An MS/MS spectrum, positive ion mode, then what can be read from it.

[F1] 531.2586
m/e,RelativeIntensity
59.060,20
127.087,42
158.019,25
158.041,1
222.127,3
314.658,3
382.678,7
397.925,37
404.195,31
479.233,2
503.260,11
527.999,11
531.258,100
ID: Neutral losses: CO to 503.260. Fragments with one fitting formula: 59.060 C2H7N2+. Eluted at 7.6 min.

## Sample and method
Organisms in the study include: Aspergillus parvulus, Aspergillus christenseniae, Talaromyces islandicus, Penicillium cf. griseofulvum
Mass spectrometer: 6545 Q-TOF LC/MS
Study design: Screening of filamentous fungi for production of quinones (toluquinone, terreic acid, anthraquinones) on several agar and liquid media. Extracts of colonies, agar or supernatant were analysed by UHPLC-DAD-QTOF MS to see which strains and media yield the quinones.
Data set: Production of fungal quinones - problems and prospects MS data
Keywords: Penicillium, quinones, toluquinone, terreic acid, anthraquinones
